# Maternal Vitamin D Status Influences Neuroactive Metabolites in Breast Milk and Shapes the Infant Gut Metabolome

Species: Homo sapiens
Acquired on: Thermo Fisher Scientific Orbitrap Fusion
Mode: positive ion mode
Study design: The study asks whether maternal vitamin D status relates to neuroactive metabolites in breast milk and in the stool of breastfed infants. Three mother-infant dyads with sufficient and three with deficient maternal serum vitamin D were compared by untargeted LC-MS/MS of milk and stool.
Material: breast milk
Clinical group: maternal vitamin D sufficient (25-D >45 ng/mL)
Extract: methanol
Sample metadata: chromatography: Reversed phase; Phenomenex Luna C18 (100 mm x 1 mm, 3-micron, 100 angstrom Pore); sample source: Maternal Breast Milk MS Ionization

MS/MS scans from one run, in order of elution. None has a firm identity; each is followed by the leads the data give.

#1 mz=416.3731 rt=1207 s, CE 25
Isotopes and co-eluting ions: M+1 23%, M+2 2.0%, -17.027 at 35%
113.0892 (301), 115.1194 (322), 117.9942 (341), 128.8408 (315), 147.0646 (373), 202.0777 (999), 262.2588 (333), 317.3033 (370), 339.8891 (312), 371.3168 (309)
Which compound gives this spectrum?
Best ion formula, uncertain: C24H50NO4+. Much of the strong signal is not assigned to this ion.

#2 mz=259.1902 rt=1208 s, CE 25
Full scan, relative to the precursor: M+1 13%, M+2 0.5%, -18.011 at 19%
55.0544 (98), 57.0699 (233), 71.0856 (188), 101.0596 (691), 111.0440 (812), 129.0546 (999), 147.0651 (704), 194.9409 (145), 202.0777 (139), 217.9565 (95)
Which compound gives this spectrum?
[M+H]+ of C14H26O4; probably Mono(2-ethylhexyl) adipate, CCCCC(CC)COC(=O)CCCCC(=O)O or a near isomer. Likely class: Fatty Acyls.
Chance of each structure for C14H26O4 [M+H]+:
  0.20 Mono(2-ethylhexyl) adipate, CCCCC(CC)COC(=O)CCCCC(=O)O
  0.04 Diisobutyl adipate, CC(C)COC(=O)CCCCC(=O)OCC(C)C
  0.76 something else
Peaks:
  147.0651: C6H11O4+ (loss of C8H16)
  129.0546: C6H9O3+ (loss of C8H18O)
  111.0440: C6H7O2+ (loss of C8H20O2)
  101.0596: C5H9O2+ (loss of C9H18O2)
  71.0856: C5H11+ (loss of C9H16O4)
  57.0699: C4H9+
  55.0544: C4H7+

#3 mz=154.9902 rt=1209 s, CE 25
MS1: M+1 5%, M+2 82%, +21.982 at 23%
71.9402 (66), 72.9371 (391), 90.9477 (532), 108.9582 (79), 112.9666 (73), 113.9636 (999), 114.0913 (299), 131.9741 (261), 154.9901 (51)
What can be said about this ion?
Reads as inorganic or metal-containing ion.

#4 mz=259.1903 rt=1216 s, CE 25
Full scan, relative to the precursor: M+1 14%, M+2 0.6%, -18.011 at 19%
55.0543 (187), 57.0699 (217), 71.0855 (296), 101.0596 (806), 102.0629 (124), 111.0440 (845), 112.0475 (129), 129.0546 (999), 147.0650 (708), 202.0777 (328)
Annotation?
[M+H]+ of C14H26O4; probably Mono(2-ethylhexyl) adipate, CCCCC(CC)COC(=O)CCCCC(=O)O or a near isomer. Likely class: Fatty Acyls.
Chance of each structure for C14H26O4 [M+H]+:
  0.20 Mono(2-ethylhexyl) adipate, CCCCC(CC)COC(=O)CCCCC(=O)O
  0.04 Diisobutyl adipate, CC(C)COC(=O)CCCCC(=O)OCC(C)C
  0.76 something else
Peaks:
  147.0650: C6H11O4+ (loss of C8H16)
  129.0546: C6H9O3+ (loss of C8H18O)
  111.0440: C6H7O2+ (loss of C8H20O2)
  101.0596: C5H9O2+ (loss of C9H18O2)
  71.0855: C5H11+ (loss of C9H16O4)
  57.0699: C4H9+
  55.0543: C4H7+

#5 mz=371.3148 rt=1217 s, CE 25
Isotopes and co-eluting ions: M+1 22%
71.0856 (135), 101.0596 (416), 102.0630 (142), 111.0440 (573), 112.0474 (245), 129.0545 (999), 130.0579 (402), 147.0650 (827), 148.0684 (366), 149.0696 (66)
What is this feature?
Tentatively Di(2-ethylhexyl) adipate, CCCCC(CC)COC(=O)CCCCC(=O)OCC(CC)CCCC (C22H42O4, [M+H]+). Likely class: Fatty Acyls.
Chance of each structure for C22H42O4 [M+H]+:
  0.69 Di(2-ethylhexyl) adipate, CCCCC(CC)COC(=O)CCCCC(=O)OCC(CC)CCCC
  0.31 something else
Peaks:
  147.0650: C6H11O4+
  129.0545: C6H9O3+
  111.0440: C6H7O2+
  101.0596: C5H9O2+
  71.0856: C5H11+

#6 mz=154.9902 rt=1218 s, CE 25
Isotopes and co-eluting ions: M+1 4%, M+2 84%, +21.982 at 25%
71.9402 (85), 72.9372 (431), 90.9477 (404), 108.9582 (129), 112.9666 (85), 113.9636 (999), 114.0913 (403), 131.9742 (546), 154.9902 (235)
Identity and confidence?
Reads as inorganic or metal-containing ion.

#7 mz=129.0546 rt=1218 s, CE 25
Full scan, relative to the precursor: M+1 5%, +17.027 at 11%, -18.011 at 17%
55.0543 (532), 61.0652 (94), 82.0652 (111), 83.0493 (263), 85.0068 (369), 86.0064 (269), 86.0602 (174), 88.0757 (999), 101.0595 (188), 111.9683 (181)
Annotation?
Ion formula C6H9O3+; adduct and structure open. May be an in-source fragment. Much of the strong signal is not assigned to this ion.

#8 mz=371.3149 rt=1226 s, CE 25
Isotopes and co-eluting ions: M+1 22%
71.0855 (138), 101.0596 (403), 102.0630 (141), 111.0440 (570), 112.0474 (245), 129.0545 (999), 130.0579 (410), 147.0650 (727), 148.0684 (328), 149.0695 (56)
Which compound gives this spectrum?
Tentatively Di(2-ethylhexyl) adipate, CCCCC(CC)COC(=O)CCCCC(=O)OCC(CC)CCCC (C22H42O4, [M+H]+). Likely class: Fatty Acyls.
Chance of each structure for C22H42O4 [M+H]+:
  0.69 Di(2-ethylhexyl) adipate, CCCCC(CC)COC(=O)CCCCC(=O)OCC(CC)CCCC
  0.31 something else
Peaks:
  147.0650: C6H11O4+
  129.0545: C6H9O3+
  111.0440: C6H7O2+
  101.0596: C5H9O2+
  71.0855: C5H11+

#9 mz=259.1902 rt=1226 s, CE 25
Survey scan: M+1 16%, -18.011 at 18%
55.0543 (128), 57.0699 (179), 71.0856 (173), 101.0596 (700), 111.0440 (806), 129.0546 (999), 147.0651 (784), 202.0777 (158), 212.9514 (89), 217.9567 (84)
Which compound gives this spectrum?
[M+H]+ of C14H26O4; probably Mono(2-ethylhexyl) adipate, CCCCC(CC)COC(=O)CCCCC(=O)O or a near isomer. Likely class: Fatty Acyls.
Chance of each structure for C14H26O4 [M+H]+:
  0.20 Mono(2-ethylhexyl) adipate, CCCCC(CC)COC(=O)CCCCC(=O)O
  0.04 Diisobutyl adipate, CC(C)COC(=O)CCCCC(=O)OCC(C)C
  0.76 something else
Peaks:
  147.0651: C6H11O4+ (loss of C8H16)
  129.0546: C6H9O3+ (loss of C8H18O)
  111.0440: C6H7O2+ (loss of C8H20O2)
  101.0596: C5H9O2+ (loss of C9H18O2)
  71.0856: C5H11+ (loss of C9H16O4)
  57.0699: C4H9+
  55.0543: C4H7+

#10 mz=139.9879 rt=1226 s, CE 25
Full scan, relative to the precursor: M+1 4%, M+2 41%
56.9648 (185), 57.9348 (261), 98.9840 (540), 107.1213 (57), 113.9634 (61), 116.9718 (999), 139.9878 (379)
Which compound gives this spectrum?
Reads as inorganic or metal-containing ion.

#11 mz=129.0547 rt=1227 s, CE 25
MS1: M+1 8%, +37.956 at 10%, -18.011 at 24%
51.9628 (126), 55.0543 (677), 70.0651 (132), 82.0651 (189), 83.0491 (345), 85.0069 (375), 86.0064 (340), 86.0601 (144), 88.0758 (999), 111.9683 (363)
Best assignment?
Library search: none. No formula scored well. Precursor loses CH2O2 to 83.0491, C2H2O3 to 55.0543. Low-mass fragments fit 83.0491 C5H7O+, 55.0543 C4H7+.

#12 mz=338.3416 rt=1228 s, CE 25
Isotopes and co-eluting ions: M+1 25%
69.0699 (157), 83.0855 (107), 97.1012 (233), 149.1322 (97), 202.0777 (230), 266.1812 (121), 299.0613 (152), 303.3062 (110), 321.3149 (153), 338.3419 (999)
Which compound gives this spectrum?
Tentatively the lipid FA 22:1 amide (C22H43NO, [M+H]+).
Peaks:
  338.3419: C22H44NO+ (precursor)
  321.3149: C22H41O+ (loss of NH3)
  149.1322: C11H17+ (loss of C11H27NO)
  97.1012: C7H13+
  83.0855: C6H11+
  69.0699: C5H9+

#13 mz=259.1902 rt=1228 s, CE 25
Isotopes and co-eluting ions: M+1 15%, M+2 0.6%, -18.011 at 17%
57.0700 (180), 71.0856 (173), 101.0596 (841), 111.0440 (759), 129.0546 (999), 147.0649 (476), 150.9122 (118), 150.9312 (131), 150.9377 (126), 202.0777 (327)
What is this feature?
[M+H]+ of C14H26O4; probably Mono(2-ethylhexyl) adipate, CCCCC(CC)COC(=O)CCCCC(=O)O or a near isomer. Likely class: Fatty Acyls.
Chance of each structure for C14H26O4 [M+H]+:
  0.20 Mono(2-ethylhexyl) adipate, CCCCC(CC)COC(=O)CCCCC(=O)O
  0.04 Diisobutyl adipate, CC(C)COC(=O)CCCCC(=O)OCC(C)C
  0.76 something else
Peaks:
  147.0649: C6H11O4+ (loss of C8H16)
  129.0546: C6H9O3+ (loss of C8H18O)
  111.0440: C6H7O2+ (loss of C8H20O2)
  101.0596: C5H9O2+ (loss of C9H18O2)
  71.0856: C5H11+ (loss of C9H16O4)
  57.0700: C4H9+

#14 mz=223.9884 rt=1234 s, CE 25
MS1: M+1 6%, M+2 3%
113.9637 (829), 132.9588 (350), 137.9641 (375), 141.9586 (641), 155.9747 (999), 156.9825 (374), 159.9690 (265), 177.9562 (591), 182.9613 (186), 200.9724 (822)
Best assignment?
Reads as inorganic or metal-containing ion.

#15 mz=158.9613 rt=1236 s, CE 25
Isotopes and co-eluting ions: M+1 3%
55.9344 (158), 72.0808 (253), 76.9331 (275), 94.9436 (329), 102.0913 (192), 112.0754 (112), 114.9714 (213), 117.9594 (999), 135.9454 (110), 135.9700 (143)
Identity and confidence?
Reads as inorganic or metal-containing ion.

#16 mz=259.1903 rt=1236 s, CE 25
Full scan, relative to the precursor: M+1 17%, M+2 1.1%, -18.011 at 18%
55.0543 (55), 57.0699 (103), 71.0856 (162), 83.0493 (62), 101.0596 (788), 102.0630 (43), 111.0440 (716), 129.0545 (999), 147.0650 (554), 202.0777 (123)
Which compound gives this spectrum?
[M+H]+ of C14H26O4; probably Mono(2-ethylhexyl) adipate, CCCCC(CC)COC(=O)CCCCC(=O)O or a near isomer. Likely class: Fatty Acyls.
Chance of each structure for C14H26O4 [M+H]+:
  0.20 Mono(2-ethylhexyl) adipate, CCCCC(CC)COC(=O)CCCCC(=O)O
  0.04 Diisobutyl adipate, CC(C)COC(=O)CCCCC(=O)OCC(C)C
  0.76 something else
Peaks:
  147.0650: C6H11O4+ (loss of C8H16)
  129.0545: C6H9O3+ (loss of C8H18O)
  111.0440: C6H7O2+ (loss of C8H20O2)
  101.0596: C5H9O2+ (loss of C9H18O2)
  83.0493: C5H7O+ (loss of C9H20O3)
  71.0856: C5H11+ (loss of C9H16O4)
  57.0699: C4H9+
  55.0543: C4H7+

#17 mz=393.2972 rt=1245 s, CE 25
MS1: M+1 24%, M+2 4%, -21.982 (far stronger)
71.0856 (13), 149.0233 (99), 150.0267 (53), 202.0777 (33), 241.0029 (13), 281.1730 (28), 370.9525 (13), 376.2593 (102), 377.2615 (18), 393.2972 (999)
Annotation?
Ion formula C22H42NaO4+; adduct and structure open.

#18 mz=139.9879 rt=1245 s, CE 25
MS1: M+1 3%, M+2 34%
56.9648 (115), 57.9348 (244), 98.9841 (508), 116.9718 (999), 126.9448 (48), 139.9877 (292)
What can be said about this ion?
Reads as inorganic or metal-containing ion.

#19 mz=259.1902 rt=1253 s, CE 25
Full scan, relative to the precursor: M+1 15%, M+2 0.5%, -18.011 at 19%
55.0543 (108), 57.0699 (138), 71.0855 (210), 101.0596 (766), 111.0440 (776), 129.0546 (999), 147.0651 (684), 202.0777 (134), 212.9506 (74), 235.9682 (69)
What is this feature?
[M+H]+ of C14H26O4; probably Mono(2-ethylhexyl) adipate, CCCCC(CC)COC(=O)CCCCC(=O)O or a near isomer.
Chance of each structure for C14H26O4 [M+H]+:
  0.20 Mono(2-ethylhexyl) adipate, CCCCC(CC)COC(=O)CCCCC(=O)O
  0.04 Diisobutyl adipate, CC(C)COC(=O)CCCCC(=O)OCC(C)C
  0.76 something else
Peaks:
  147.0651: C6H11O4+ (loss of C8H16)
  129.0546: C6H9O3+ (loss of C8H18O)
  111.0440: C6H7O2+ (loss of C8H20O2)
  101.0596: C5H9O2+ (loss of C9H18O2)
  71.0855: C5H11+ (loss of C9H16O4)
  57.0699: C4H9+
  55.0543: C4H7+

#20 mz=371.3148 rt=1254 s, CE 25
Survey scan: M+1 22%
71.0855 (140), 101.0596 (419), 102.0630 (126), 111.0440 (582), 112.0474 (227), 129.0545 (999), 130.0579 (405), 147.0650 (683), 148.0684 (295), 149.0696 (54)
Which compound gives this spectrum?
Tentatively Di(2-ethylhexyl) adipate, CCCCC(CC)COC(=O)CCCCC(=O)OCC(CC)CCCC (C22H42O4, [M+H]+). Likely class: Fatty Acyls.
Chance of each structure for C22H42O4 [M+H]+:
  0.69 Di(2-ethylhexyl) adipate, CCCCC(CC)COC(=O)CCCCC(=O)OCC(CC)CCCC
  0.31 something else
Peaks:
  147.0650: C6H11O4+
  129.0545: C6H9O3+
  111.0440: C6H7O2+
  101.0596: C5H9O2+
  71.0855: C5H11+

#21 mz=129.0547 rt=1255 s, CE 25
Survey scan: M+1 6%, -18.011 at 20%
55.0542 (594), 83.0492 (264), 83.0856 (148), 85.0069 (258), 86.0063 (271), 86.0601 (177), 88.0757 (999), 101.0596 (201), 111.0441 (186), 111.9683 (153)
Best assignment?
Ion formula C6H9O3+; adduct and structure open. May be an in-source fragment. Much of the strong signal is not assigned to this ion.

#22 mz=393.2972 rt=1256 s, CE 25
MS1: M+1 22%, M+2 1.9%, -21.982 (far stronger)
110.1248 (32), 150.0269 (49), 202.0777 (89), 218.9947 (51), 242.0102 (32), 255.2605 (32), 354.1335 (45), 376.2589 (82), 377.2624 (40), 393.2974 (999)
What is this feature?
Ion formula C22H42NaO4+; adduct and structure open. This scan alone may not settle the call.

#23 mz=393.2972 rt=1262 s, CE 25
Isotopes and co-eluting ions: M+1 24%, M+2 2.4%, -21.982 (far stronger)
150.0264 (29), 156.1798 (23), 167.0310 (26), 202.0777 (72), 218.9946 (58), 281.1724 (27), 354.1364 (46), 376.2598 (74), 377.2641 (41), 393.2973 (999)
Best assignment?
Ion formula C22H42NaO4+; adduct and structure open. This scan alone may not settle the call.

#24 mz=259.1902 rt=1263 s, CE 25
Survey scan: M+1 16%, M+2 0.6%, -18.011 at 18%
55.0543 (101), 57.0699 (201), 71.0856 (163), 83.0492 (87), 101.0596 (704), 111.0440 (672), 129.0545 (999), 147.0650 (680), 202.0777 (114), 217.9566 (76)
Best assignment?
[M+H]+ of C14H26O4; probably Mono(2-ethylhexyl) adipate, CCCCC(CC)COC(=O)CCCCC(=O)O or a near isomer. Likely class: Fatty Acyls.
Chance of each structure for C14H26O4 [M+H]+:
  0.20 Mono(2-ethylhexyl) adipate, CCCCC(CC)COC(=O)CCCCC(=O)O
  0.04 Diisobutyl adipate, CC(C)COC(=O)CCCCC(=O)OCC(C)C
  0.76 something else
Peaks:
  147.0650: C6H11O4+ (loss of C8H16)
  129.0545: C6H9O3+ (loss of C8H18O)
  111.0440: C6H7O2+ (loss of C8H20O2)
  101.0596: C5H9O2+ (loss of C9H18O2)
  83.0492: C5H7O+ (loss of C9H20O3)
  71.0856: C5H11+ (loss of C9H16O4)
  57.0699: C4H9+
  55.0543: C4H7+

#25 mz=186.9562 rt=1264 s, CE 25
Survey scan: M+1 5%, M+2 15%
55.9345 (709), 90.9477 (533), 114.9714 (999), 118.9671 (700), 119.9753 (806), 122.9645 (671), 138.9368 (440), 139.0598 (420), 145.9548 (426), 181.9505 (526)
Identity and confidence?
Reads as inorganic or metal-containing ion.

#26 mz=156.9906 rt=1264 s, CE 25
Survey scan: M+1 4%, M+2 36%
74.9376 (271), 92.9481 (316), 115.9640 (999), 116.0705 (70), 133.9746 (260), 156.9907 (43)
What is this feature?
Reads as inorganic or metal-containing ion.

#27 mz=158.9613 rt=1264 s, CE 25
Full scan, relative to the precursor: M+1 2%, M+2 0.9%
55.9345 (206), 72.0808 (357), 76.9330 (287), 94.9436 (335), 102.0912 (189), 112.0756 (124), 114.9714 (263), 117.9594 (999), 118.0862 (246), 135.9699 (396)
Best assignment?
Reads as inorganic or metal-containing ion.

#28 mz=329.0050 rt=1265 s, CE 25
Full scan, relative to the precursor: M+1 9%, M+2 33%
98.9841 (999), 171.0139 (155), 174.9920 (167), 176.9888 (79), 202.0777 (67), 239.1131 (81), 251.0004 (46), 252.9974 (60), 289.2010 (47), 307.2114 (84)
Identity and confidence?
Ion C9H19Cl3O4P+, likely [M+H]+ of C9H18Cl3O4P; structure open. Likely class: Organic phosphoric acids and derivatives. What was isolated is the M+2 isotope of that ion.

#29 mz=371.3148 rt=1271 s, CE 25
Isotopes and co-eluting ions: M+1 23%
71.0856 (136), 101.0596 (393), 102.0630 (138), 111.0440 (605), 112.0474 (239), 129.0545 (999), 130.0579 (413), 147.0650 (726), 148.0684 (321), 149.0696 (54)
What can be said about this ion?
Tentatively Di(2-ethylhexyl) adipate, CCCCC(CC)COC(=O)CCCCC(=O)OCC(CC)CCCC (C22H42O4, [M+H]+). Likely class: Fatty Acyls.
Chance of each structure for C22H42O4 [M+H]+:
  0.69 Di(2-ethylhexyl) adipate, CCCCC(CC)COC(=O)CCCCC(=O)OCC(CC)CCCC
  0.31 something else
Peaks:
  147.0650: C6H11O4+
  129.0545: C6H9O3+
  111.0440: C6H7O2+
  101.0596: C5H9O2+
  71.0856: C5H11+

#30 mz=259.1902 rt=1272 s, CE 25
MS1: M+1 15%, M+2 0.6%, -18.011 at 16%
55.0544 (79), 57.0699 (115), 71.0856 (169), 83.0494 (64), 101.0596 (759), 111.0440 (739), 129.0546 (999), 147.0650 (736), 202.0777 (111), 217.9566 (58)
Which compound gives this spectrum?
[M+H]+ of C14H26O4; probably Mono(2-ethylhexyl) adipate, CCCCC(CC)COC(=O)CCCCC(=O)O or a near isomer. Likely class: Fatty Acyls.
Chance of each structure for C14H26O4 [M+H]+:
  0.20 Mono(2-ethylhexyl) adipate, CCCCC(CC)COC(=O)CCCCC(=O)O
  0.04 Diisobutyl adipate, CC(C)COC(=O)CCCCC(=O)OCC(C)C
  0.76 something else
Peaks:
  147.0650: C6H11O4+ (loss of C8H16)
  129.0546: C6H9O3+ (loss of C8H18O)
  111.0440: C6H7O2+ (loss of C8H20O2)
  101.0596: C5H9O2+ (loss of C9H18O2)
  83.0494: C5H7O+ (loss of C9H20O3)
  71.0856: C5H11+ (loss of C9H16O4)
  57.0699: C4H9+
  55.0544: C4H7+
